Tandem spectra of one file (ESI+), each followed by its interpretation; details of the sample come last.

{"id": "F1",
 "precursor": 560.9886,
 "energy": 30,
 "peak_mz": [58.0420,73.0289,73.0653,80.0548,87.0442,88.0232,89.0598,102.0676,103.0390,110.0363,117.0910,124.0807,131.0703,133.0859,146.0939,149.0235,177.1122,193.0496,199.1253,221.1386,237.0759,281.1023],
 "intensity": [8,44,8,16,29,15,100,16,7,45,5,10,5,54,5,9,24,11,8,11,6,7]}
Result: Fragments with one fitting formula: 117.0910 C6H13O2+, 103.0390 C4H7O3+, 89.0598 C4H9O2+, 87.0442 C4H7O2+, 73.0653 C4H9O+, 73.0289 C3H5O2+. Commonly read as 89.0598 (polyethylene glycol unit), though other structures fit. The spectrum may be mixed. tR 11.4 min.

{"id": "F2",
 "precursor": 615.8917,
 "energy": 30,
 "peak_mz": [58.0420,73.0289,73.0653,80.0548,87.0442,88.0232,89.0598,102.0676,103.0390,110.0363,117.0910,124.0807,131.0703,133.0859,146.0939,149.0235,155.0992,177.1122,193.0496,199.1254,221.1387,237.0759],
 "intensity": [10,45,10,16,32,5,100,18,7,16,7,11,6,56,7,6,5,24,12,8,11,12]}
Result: Fragments with one fitting formula: 131.0703 C6H11O3+, 117.0910 C6H13O2+, 103.0390 C4H7O3+, 89.0598 C4H9O2+, 87.0442 C4H7O2+, 73.0653 C4H9O+, 73.0289 C3H5O2+. Commonly read as 89.0598 (polyethylene glycol unit), though other structures fit. The spectrum may be mixed. tR 11.3 min.

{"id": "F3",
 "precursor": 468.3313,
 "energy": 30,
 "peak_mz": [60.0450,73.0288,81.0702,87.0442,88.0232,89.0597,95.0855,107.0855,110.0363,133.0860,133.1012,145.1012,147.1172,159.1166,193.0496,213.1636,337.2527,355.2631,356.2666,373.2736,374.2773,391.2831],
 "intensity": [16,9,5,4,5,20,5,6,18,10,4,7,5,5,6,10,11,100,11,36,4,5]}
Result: C26H46NO6+; most likely C26H42O6 as [M+NH4]+. No structure assigned. Likely class: Steroids and steroid derivatives. Estimated probability 0.81. tR 11.1 min.
Peak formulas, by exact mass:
- m/z 73.0288 C3H5O2+
- m/z 81.0702 C6H9+
- m/z 87.0442 C4H7O2+
- m/z 95.0855 C7H11+
- m/z 107.0855 C8H11+
- m/z 110.0363 C6H6O2+•
- m/z 145.1012 C11H13+
- m/z 147.1172 C11H15+
- m/z 159.1166 C12H15+
- m/z 193.0496 C10H9O4+
- m/z 213.1636 C16H21+
- m/z 337.2527 C24H33O+ loss of C2H13NO5
- m/z 355.2631 C24H35O2+ loss of C2H11NO4
- m/z 373.2736 C24H37O3+ loss of C2H9NO3
- m/z 391.2831 C24H39O4+ loss of C2H7NO2

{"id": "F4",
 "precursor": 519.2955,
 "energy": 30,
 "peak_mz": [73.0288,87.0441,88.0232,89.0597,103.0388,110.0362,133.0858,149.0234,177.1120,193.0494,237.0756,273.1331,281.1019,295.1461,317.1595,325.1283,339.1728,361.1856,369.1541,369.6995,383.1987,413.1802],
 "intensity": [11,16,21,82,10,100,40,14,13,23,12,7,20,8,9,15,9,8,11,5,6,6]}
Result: Candidate ion formulas, none certain: C29H43O8+ (85% of fragment height). Under C29H43O8+: assigned ions: 369.1541 C18H25O8+, 361.1856 C17H29O8+, 325.1283 C16H21O7+, 317.1595 C15H25O7+, 281.1019 C14H17O6+, 273.1331 C13H21O6+, 237.0756 C12H13O5+, 193.0494 C10H9O4+, 149.0234 C8H5O3+, 103.0388 C4H7O3+, 87.0441 C4H7O2+, 73.0288 C3H5O2+. tR 10.6 min.

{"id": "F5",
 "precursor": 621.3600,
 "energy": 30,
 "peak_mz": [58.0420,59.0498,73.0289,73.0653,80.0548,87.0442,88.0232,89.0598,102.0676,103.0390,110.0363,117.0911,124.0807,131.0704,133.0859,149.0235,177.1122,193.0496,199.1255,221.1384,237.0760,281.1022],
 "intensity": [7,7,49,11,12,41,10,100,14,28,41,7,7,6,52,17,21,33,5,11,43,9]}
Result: Fragments with one fitting formula: 131.0704 C6H11O3+, 117.0911 C6H13O2+, 103.0390 C4H7O3+, 89.0598 C4H9O2+, 87.0442 C4H7O2+, 73.0653 C4H9O+, 73.0289 C3H5O2+, 59.0498 C3H7O+. Commonly read as 89.0598 (polyethylene glycol unit), though other structures fit. Candidate ion formulas, none certain: C27H58O13P+ (90% of fragment height). The spectrum may be mixed. tR 11.4 min.

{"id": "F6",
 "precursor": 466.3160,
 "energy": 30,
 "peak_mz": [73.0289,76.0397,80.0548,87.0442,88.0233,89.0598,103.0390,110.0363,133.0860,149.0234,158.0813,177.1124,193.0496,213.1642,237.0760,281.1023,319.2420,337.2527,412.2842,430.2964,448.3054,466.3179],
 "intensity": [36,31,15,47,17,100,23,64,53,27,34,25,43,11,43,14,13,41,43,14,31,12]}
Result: [M+H]+ of C26H43NO6; probably glycocholic acid, CC(CCC(=O)NCC(=O)O)C1CCC2C3C(O)CC4CC(O)CCC4(C)C3CC(O)C12C or a near isomer. Likely class: Steroids and steroid derivatives. Estimated probability 0.77. The spectrum may be mixed. tR 10.3 min.
Peak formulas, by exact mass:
- m/z 73.0289 C3H5O2+
- m/z 76.0397 C2H6NO2+
- m/z 87.0442 C4H7O2+
- m/z 103.0390 C4H7O3+
- m/z 110.0363 C6H6O2+•
- m/z 149.0234 C8H5O3+
- m/z 158.0813 C7H12NO3+
- m/z 193.0496 C10H9O4+
- m/z 213.1642 C16H21+
- m/z 237.0760 C12H13O5+
- m/z 281.1023 C14H17O6+ loss of C12H27N
- m/z 319.2420 C24H31+ loss of C2H13NO6
- m/z 337.2527 C24H33O+ loss of C2H11NO5
- m/z 412.2842 C26H38NO3+ loss of 3 H2O
- m/z 430.2964 C26H40NO4+ loss of 2 H2O
- m/z 448.3054 C26H42NO5+ loss of H2O
- m/z 466.3179 C26H44NO6+ precursor

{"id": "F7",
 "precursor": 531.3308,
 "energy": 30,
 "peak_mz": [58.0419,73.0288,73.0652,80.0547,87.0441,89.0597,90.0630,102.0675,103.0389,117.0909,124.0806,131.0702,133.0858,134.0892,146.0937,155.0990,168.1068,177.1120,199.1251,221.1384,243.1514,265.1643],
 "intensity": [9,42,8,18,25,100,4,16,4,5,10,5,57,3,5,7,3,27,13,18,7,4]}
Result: Fragments with one fitting formula: 89.0597 C4H9O2+, 87.0441 C4H7O2+, 73.0652 C4H9O+, 73.0288 C3H5O2+. Commonly read as 89.0597 (polyethylene glycol unit), though other structures fit. The spectrum may be mixed. tR 10.5 min.

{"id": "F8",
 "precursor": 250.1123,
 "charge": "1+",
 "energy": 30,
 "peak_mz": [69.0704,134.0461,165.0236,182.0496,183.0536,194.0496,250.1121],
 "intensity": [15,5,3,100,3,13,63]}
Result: [M+H]+ of C11H15N5S; best candidate, uncertain: N-(3-methylbut-2-enyl)-2-methylsulfanyl-7H-purin-6-amine, CSc1nc(NCC=C(C)C)c2[nH]cnc2n1. Estimated probability 0.62. tR 10.9 min.
Peak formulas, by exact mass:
- m/z 69.0704 C5H9+ loss of C6H7N5S
- m/z 134.0461 C5H4N5+ loss of C6H12S
- m/z 182.0496 C6H8N5S+ loss of C5H8
- m/z 194.0496 C7H8N5S+ loss of C4H8
- m/z 250.1121 C11H16N5S+ precursor
Ranked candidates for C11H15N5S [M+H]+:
- N-(3-methylbut-2-enyl)-2-methylsulfanyl-7H-purin-6-amine, CSc1nc(NCC=C(C)C)c2[nH]cnc2n1: 62%
- something else: 38%

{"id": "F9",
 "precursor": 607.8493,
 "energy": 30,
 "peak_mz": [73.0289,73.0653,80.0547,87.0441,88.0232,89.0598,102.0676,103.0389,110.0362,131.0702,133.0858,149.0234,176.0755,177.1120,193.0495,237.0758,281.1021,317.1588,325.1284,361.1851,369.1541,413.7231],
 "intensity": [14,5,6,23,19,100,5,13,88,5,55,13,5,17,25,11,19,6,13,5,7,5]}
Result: Fragments with one fitting formula: 103.0389 C4H7O3+, 89.0598 C4H9O2+, 87.0441 C4H7O2+, 73.0289 C3H5O2+. Commonly read as 89.0598 (polyethylene glycol unit), though other structures fit. The spectrum may be mixed. tR 10.9 min.

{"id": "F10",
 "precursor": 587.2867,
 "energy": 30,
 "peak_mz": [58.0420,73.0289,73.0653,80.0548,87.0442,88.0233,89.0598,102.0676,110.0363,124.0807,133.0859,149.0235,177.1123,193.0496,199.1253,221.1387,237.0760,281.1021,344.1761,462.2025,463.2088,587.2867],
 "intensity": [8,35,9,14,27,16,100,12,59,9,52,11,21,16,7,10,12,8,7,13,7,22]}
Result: Tentative composition C33H39N4O6+. This spectrum alone may not be enough to confirm it. Estimated probability 0.61. The spectrum may be mixed. tR 11.3 min.
Peak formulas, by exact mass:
- m/z 73.0289 C3H5O2+
- m/z 73.0653 C4H9O+
- m/z 87.0442 C4H7O2+
- m/z 110.0363 C6H6O2+•
- m/z 149.0235 C8H5O3+
- m/z 193.0496 C10H9O4+
- m/z 237.0760 C12H13O5+
- m/z 344.1761 C22H22N3O+
- m/z 462.2025 C26H28N3O5+ loss of C7H11NO
- m/z 587.2867 C33H39N4O6+ precursor
Ranked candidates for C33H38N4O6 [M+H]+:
- C=CC1=C(C)C(Cc2[nH]c(C=c3[nH]c(=CC4=NC(=O)C(C)C4=CC)c(C)c3CCC(=O)O)c(CCC(=O)O)c2C)NC1=O: 25%
- something else: 75%

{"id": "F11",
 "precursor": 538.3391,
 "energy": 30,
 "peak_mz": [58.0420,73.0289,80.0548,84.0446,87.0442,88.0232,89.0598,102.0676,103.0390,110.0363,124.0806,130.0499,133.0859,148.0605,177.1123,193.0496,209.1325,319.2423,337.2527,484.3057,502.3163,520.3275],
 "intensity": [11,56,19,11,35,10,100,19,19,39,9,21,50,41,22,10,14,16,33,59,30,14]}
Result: [M+H]+ of C29H47NO8; probably Glu-CA, CC(CCC(=O)NC(CCC(=O)O)C(=O)O)C1CCC2C3C(O)CC4CC(O)CCC4(C)C3CC(O)C12C or a near isomer. Likely class: Steroids and steroid derivatives. Estimated probability 0.86. tR 11.4 min.
Peak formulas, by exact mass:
- m/z 73.0289 C3H5O2+
- m/z 84.0446 C4H6NO+
- m/z 87.0442 C4H7O2+
- m/z 103.0390 C4H7O3+
- m/z 110.0363 C6H6O2+•
- m/z 130.0499 C5H8NO3+
- m/z 148.0605 C5H10NO4+
- m/z 193.0496 C10H9O4+
- m/z 209.1325 C16H17+
- m/z 484.3057 C29H42NO5+ loss of 3 H2O
- m/z 502.3163 C29H44NO6+ loss of 2 H2O
- m/z 520.3275 C29H46NO7+ loss of H2O
Ranked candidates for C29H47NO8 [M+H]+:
- Glu-CA, CC(CCC(=O)NC(CCC(=O)O)C(=O)O)C1CCC2C3C(O)CC4CC(O)CCC4(C)C3CC(O)C12C: 15%
- something else: 85%

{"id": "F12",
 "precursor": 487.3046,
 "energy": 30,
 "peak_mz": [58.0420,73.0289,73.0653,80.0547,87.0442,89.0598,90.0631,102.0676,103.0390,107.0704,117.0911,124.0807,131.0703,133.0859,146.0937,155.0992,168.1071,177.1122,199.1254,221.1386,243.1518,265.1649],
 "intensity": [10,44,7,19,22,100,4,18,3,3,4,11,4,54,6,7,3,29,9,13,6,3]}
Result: Fragments with one fitting formula: 89.0598 C4H9O2+, 87.0442 C4H7O2+, 73.0653 C4H9O+, 73.0289 C3H5O2+. Commonly read as 89.0598 (polyethylene glycol unit), though other structures fit. The spectrum may be mixed. tR 10.3 min.

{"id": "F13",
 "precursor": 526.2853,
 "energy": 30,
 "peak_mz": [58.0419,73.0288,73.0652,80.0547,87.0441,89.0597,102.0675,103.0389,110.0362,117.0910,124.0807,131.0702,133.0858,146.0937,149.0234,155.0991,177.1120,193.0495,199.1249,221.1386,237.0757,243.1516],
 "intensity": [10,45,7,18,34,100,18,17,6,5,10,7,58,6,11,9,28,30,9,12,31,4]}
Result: Fragments with one fitting formula: 131.0702 C6H11O3+, 103.0389 C4H7O3+, 89.0597 C4H9O2+, 87.0441 C4H7O2+, 73.0652 C4H9O+, 73.0288 C3H5O2+. Commonly read as 89.0597 (polyethylene glycol unit), though other structures fit. The spectrum may be mixed. tR 10.5 min.

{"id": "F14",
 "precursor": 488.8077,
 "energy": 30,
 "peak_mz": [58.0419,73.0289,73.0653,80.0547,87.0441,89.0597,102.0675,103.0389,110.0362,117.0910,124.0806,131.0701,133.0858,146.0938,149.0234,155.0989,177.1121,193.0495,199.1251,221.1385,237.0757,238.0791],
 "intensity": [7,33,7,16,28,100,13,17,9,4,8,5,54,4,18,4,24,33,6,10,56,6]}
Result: Fragments with one fitting formula: 131.0701 C6H11O3+, 103.0389 C4H7O3+, 89.0597 C4H9O2+, 87.0441 C4H7O2+, 73.0653 C4H9O+, 73.0289 C3H5O2+. Commonly read as 89.0597 (polyethylene glycol unit), though other structures fit. The spectrum may be mixed. tR 10.3 min.

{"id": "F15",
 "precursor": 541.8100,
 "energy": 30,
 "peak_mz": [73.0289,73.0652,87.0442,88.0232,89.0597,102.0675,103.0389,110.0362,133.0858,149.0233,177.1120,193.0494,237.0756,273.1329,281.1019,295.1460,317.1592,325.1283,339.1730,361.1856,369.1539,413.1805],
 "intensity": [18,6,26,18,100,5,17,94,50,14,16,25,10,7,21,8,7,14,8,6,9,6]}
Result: Fragments with one fitting formula: 103.0389 C4H7O3+, 89.0597 C4H9O2+, 87.0442 C4H7O2+, 73.0652 C4H9O+, 73.0289 C3H5O2+. Commonly read as 89.0597 (polyethylene glycol unit), though other structures fit. The spectrum may be mixed. tR 10.7 min.

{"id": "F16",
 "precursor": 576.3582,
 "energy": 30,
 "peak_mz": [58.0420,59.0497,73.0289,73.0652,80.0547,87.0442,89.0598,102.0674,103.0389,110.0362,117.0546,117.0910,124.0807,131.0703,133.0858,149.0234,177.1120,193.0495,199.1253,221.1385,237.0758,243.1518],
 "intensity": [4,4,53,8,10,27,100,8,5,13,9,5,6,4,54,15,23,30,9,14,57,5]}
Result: Tentative composition C25H54NO13+. This spectrum alone may not be enough to confirm it. Estimated probability 0.60. The spectrum may be mixed. tR 10.6 min.
Peak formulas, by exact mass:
- m/z 59.0497 C3H7O+
- m/z 73.0289 C3H5O2+
- m/z 73.0652 C4H9O+
- m/z 87.0442 C4H7O2+
- m/z 89.0598 C4H9O2+
- m/z 103.0389 C4H7O3+
- m/z 110.0362 C6H6O2+•
- m/z 117.0546 C5H9O3+
- m/z 117.0910 C6H13O2+
- m/z 131.0703 C6H11O3+
- m/z 149.0234 C8H5O3+
- m/z 177.1120 C8H17O4+
- m/z 193.0495 C10H9O4+
- m/z 221.1385 C10H21O5+
- m/z 237.0758 C12H13O5+

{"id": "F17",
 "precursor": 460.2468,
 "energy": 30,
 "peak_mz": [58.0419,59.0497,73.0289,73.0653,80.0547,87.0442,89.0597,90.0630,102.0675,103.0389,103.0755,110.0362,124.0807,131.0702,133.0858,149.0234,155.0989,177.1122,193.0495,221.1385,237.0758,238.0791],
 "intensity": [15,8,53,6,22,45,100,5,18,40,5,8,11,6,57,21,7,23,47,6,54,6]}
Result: Fragments with one fitting formula: 131.0702 C6H11O3+, 103.0389 C4H7O3+, 89.0597 C4H9O2+, 87.0442 C4H7O2+, 73.0653 C4H9O+, 73.0289 C3H5O2+, 59.0497 C3H7O+. Commonly read as 89.0597 (polyethylene glycol unit), though other structures fit. Candidate ion formulas, none certain: C22H39NO7P+ (89% of fragment height). The spectrum may be mixed. tR 10.3 min.

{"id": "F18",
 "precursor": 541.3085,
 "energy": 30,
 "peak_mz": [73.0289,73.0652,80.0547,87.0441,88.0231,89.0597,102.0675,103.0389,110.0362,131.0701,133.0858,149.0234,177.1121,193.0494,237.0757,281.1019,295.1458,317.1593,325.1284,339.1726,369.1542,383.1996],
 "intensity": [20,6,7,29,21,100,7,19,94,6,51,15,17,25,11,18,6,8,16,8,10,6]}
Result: Fragments with one fitting formula: 131.0701 C6H11O3+, 103.0389 C4H7O3+, 89.0597 C4H9O2+, 87.0441 C4H7O2+, 73.0652 C4H9O+, 73.0289 C3H5O2+. Commonly read as 89.0597 (polyethylene glycol unit), though other structures fit. The spectrum may be mixed. tR 10.7 min.

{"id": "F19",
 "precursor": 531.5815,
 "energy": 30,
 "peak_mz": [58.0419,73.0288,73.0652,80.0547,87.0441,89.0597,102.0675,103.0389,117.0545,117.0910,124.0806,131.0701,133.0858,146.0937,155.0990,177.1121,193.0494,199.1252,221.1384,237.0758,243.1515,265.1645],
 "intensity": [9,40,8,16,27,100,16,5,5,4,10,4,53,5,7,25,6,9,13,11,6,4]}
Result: Fragments with one fitting formula: 103.0389 C4H7O3+, 89.0597 C4H9O2+, 87.0441 C4H7O2+, 73.0652 C4H9O+, 73.0288 C3H5O2+. Commonly read as 89.0597 (polyethylene glycol unit), though other structures fit. The spectrum may be mixed. tR 10.5 min.

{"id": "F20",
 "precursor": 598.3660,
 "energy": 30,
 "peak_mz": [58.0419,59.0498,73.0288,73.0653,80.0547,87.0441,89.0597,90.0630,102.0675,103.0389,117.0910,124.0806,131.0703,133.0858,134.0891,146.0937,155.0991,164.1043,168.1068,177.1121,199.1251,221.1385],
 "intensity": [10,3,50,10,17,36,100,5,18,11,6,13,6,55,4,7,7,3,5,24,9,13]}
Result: Fragments with one fitting formula: 131.0703 C6H11O3+, 117.0910 C6H13O2+, 103.0389 C4H7O3+, 89.0597 C4H9O2+, 87.0441 C4H7O2+, 73.0653 C4H9O+, 73.0288 C3H5O2+. Commonly read as 89.0597 (polyethylene glycol unit), though other structures fit. The spectrum may be mixed. tR 11.2 min.

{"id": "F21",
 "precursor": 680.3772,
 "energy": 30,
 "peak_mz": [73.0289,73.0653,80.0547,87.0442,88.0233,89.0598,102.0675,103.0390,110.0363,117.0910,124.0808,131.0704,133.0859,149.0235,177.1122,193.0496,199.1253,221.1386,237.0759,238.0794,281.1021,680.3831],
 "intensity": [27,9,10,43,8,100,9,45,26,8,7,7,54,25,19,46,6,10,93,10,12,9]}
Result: Fragments with one fitting formula: 131.0704 C6H11O3+, 117.0910 C6H13O2+, 103.0390 C4H7O3+, 89.0598 C4H9O2+, 87.0442 C4H7O2+, 73.0653 C4H9O+, 73.0289 C3H5O2+. Commonly read as 89.0598 (polyethylene glycol unit), though other structures fit. Candidate ion formulas, none certain: C37H55NNaO9+ (88% of fragment height). tR 11.0 min.

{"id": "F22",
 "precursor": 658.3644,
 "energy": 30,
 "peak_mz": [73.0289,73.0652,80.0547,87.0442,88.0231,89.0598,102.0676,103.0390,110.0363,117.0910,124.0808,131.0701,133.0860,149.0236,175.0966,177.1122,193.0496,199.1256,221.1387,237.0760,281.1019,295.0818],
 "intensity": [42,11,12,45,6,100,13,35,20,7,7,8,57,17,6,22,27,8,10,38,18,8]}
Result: Fragments with one fitting formula: 131.0701 C6H11O3+, 117.0910 C6H13O2+, 103.0390 C4H7O3+, 89.0598 C4H9O2+, 87.0442 C4H7O2+, 73.0652 C4H9O+, 73.0289 C3H5O2+. Commonly read as 89.0598 (polyethylene glycol unit), though other structures fit. tR 11.0 min.

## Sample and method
Instrument: Thermo Scientific Q Exactive Plus
MassIVE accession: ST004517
